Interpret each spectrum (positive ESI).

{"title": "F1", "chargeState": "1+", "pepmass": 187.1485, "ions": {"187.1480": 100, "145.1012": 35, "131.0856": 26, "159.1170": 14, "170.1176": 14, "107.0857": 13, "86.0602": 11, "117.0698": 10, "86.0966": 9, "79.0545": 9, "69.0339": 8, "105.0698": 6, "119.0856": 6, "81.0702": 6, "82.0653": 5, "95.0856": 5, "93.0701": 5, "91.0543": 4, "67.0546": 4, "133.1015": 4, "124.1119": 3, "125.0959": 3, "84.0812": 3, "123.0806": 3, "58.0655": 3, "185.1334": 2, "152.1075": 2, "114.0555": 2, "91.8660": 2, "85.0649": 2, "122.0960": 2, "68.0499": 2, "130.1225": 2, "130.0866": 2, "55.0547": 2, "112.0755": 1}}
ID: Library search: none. No formula scored well. Precursor loses C2H4 to 159.1170, C3H6 to 145.1012, C4H8 to 131.0856, C5H8 to 119.0856. By mass alone: 159.1170 C12H15+, 145.1012 C11H13+, 133.1015 C10H13+, 131.0856 C10H11+, 119.0856 C9H11+, 117.0698 C9H9+, 107.0857 C8H11+, 105.0698 C8H9+, 95.0856 C7H11+, 93.0701 C7H9+, 91.0543 C7H7+, 81.0702 C6H9+, 79.0545 C6H7+, 67.0546 C5H7+. Retention time: 5.9 min.

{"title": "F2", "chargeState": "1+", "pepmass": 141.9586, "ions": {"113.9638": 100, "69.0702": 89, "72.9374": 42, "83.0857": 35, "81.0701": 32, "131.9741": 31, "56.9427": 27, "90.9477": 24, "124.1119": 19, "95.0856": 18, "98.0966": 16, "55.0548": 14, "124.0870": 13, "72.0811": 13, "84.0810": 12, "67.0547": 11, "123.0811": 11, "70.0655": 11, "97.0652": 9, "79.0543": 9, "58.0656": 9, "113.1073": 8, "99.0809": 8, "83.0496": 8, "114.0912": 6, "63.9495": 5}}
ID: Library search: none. No formula scored well. Precursor loses CO to 113.9638. Retention time: 5.9 min.

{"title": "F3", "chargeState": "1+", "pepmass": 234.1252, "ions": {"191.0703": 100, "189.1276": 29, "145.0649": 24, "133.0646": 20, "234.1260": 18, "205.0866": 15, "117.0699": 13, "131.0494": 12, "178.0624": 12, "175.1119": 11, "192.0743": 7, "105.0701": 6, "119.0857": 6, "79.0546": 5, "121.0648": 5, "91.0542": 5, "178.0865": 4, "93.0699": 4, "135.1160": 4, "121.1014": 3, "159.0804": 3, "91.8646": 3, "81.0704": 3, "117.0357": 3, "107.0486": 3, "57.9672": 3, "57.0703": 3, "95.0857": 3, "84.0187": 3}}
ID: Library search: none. No formula scored well. Precursor loses C4H8 to 178.0624. By mass alone: 121.0648 C8H9O+, 119.0857 C9H11+, 117.0699 C9H9+, 105.0701 C8H9+, 79.0546 C6H7+. Retention time: 6.1 min.

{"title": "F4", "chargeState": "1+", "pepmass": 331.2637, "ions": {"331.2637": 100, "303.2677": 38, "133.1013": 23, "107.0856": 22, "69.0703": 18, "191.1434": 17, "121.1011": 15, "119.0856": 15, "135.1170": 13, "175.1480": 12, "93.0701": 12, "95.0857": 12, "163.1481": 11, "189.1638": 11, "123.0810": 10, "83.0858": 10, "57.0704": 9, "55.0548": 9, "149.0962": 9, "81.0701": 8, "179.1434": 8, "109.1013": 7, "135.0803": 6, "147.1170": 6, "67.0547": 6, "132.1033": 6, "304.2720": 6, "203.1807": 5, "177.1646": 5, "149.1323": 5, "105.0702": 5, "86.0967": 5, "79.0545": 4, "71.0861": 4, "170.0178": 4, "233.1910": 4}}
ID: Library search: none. No formula scored well. Precursor loses CO to 303.2677. By mass alone: 163.1481 C12H19+, 149.1323 C11H17+, 149.0962 C10H13O+, 147.1170 C11H15+, 135.1170 C10H15+, 135.0803 C9H11O+, 133.1013 C10H13+, 123.0810 C8H11O+, 121.1011 C9H13+, 119.0856 C9H11+, 109.1013 C8H13+, 107.0856 C8H11+, 105.0702 C8H9+, 95.0857 C7H11+, 93.0701 C7H9+, 86.0967 C5H12N+, 83.0858 C6H11+, 81.0701 C6H9+, 79.0545 C6H7+, 69.0703 C5H9+, 67.0547 C5H7+. Retention time: 6.1 min.

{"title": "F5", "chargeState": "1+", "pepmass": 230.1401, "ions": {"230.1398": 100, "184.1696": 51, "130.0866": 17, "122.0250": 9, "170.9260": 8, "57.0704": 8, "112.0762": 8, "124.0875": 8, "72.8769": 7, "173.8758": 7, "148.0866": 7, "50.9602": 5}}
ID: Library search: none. No formula scored well. By mass alone: 148.0866 C8H10N3+, 130.0866 C6H12NO2+, 112.0762 C6H10NO+, 57.0704 C4H9+. Retention time: 6.2 min.

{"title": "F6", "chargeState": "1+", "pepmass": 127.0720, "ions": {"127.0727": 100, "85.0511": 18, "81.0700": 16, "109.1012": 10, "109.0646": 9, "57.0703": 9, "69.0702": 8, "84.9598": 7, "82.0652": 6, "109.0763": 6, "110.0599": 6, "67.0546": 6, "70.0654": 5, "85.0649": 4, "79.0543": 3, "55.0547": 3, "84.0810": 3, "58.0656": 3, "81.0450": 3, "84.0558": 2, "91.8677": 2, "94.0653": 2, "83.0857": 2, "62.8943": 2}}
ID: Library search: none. No formula scored well. By mass alone: 84.0558 C3H6N3+, 58.0656 C3H8N+, 57.0703 C4H9+. Retention time: 6.3 min.

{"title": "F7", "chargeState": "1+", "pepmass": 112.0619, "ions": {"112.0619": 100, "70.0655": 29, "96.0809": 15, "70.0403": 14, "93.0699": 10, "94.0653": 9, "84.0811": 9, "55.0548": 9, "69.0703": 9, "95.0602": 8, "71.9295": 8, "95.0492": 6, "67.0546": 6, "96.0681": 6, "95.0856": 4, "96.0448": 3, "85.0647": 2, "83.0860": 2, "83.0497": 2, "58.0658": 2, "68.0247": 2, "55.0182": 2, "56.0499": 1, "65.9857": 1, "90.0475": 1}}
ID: Best ion formula, uncertain: C3H6N5+. Retention time: 6.4 min.

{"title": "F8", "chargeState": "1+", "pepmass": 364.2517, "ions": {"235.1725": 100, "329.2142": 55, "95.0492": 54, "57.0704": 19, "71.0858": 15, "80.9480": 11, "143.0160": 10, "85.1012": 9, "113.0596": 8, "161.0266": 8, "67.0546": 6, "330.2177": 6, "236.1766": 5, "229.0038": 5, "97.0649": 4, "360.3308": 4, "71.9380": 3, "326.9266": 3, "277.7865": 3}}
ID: Best ion formula, uncertain: C18H38NO4S+. Retention time: 6.7 min.
Annotated peaks: 57.0704 C4H9+; 67.0546 C5H7+; 71.0858 C5H11+; 85.1012 C6H13+; 95.0492 C6H7O+; 97.0649 C6H9O+; 113.0596 C6H9O2+; 143.0160 C6H7O2S+; 161.0266 C6H9O3S+; 235.1725 C12H27O2S+; 329.2142 C18H33O3S+ (loss of H2O + NH3)

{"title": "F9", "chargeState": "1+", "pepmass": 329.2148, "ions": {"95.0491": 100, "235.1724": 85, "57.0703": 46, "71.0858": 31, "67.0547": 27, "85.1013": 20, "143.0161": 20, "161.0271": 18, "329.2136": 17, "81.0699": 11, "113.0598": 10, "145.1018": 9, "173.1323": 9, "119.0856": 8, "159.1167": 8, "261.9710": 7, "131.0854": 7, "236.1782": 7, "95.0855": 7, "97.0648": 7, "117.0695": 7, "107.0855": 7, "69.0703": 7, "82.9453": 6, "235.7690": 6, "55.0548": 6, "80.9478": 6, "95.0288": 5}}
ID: Best ion formula, uncertain: C18H33O3S+. This spectrum alone may not be enough to confirm it. Retention time: 6.7 min.
Annotated peaks: 55.0548 C4H7+; 57.0703 C4H9+; 67.0547 C5H7+; 69.0703 C5H9+; 71.0858 C5H11+; 81.0699 C6H9+; 85.1013 C6H13+; 95.0491 C6H7O+; 95.0855 C7H11+; 97.0648 C6H9O+; 107.0855 C8H11+; 113.0598 C6H9O2+; 117.0695 C9H9+; 119.0856 C9H11+; 131.0854 C10H11+; 143.0161 C6H7O2S+; 145.1018 C11H13+; 159.1167 C12H15+; 161.0271 C6H9O3S+; 173.1323 C13H17+; 235.1724 C12H27O2S+ (loss of C6H6O); 329.2136 C18H33O3S+ (precursor)

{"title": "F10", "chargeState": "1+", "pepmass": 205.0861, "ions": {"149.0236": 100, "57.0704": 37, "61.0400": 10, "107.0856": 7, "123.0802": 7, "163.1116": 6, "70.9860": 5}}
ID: Ion formula C12H13O3+; adduct and structure open. Retention time: 6.7 min.
Annotated peaks: 57.0704 C4H9+; 107.0856 C8H11+ (loss of C4H2O3); 123.0802 C8H11O+ (loss of C4H2O2); 149.0236 C8H5O3+ (loss of C4H8)
Structure candidates for C12H14O4 [M+H-H2O]+, most likely first: Diethyl phthalate, CCOC(=O)c1ccccc1C(=O)OCC (0.30); Monobutyl phthalate, CCCCOC(=O)c1ccccc1C(=O)O (0.08); not listed (0.62)

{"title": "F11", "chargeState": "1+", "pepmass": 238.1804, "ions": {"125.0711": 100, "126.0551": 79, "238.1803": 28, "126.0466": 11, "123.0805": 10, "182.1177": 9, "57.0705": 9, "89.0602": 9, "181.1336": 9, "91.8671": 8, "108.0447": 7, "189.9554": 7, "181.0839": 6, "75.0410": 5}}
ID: Best ion formula, uncertain: C14H24NO2+. Retention time: 6.7 min.

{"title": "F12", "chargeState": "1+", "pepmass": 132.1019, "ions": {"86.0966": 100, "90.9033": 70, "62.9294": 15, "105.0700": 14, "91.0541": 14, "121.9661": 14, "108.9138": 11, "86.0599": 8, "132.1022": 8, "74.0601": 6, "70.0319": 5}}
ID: Ion C6H14NO2+, likely [M+H]+ of C6H13NO2; structure open. Much of the strong signal is not assigned to this ion. Retention time: 6.8 min.

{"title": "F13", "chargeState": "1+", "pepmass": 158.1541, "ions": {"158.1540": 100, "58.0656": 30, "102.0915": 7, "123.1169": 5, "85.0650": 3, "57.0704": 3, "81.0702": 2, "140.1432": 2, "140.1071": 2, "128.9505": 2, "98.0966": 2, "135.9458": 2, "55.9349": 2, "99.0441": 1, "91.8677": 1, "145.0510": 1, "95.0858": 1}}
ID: Likely 2,2,6,6-Tetramethyl-4-piperidinol, CC1(C)CC(O)CC(C)(C)N1 (C9H19NO, [M+H]+). Retention time: 6.9 min.
Annotated peaks: 57.0704 C4H9+; 58.0656 C3H8N+; 81.0702 C6H9+ (loss of C3H11NO); 85.0650 C5H9O+ (loss of C4H11N); 98.0966 C6H12N+ (loss of C3H8O); 102.0915 C5H12NO+ (loss of C4H8); 123.1169 C9H15+ (loss of H2O + NH3); 140.1432 C9H18N+ (loss of H2O); 158.1540 C9H20NO+ (precursor)
Structure candidates for C9H19NO [M+H]+, most likely first: 2,2,6,6-Tetramethyl-4-piperidinol, CC1(C)CC(O)CC(C)(C)N1 (0.75); not listed (0.25)

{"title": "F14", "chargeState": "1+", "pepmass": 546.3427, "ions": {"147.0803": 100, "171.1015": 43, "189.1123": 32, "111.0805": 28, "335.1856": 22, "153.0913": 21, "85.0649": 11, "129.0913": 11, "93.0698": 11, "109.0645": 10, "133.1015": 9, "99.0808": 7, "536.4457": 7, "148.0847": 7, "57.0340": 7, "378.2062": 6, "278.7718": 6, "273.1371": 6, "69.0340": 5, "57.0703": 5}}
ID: Best ion formula, uncertain: C31H48NO7+. Retention time: 7.0 min.
Annotated peaks: 57.0340 C3H5O+; 57.0703 C4H9+; 69.0340 C4H5O+; 85.0649 C5H9O+; 93.0698 C7H9+; 99.0808 C6H11O+; 109.0645 C7H9O+; 111.0805 C7H11O+; 129.0913 C7H13O2+; 133.1015 C10H13+; 147.0803 C10H11O+; 153.0913 C9H13O2+; 171.1015 C9H15O3+; 189.1123 C9H17O4+; 335.1856 C19H27O5+

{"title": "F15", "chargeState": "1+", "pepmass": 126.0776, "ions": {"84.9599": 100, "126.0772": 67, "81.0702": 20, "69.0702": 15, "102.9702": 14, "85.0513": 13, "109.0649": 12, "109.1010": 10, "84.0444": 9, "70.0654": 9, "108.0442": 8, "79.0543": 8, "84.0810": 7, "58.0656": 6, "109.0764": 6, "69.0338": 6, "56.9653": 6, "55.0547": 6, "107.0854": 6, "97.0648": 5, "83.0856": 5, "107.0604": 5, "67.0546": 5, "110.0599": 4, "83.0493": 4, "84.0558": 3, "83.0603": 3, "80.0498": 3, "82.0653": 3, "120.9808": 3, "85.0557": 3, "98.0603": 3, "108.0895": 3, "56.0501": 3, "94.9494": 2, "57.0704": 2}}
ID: Best ion formula, uncertain: C4H8N5+. Retention time: 7.1 min.

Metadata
Source: Pseudomonas psychrophila
Mass spectrometer: Q Exactive
Preparation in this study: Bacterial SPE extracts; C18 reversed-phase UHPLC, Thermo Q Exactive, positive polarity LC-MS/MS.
Treatment: 3 mM iron added
Dose: 3 mM
Method: C18 RP, positive, Q Exactive
Title: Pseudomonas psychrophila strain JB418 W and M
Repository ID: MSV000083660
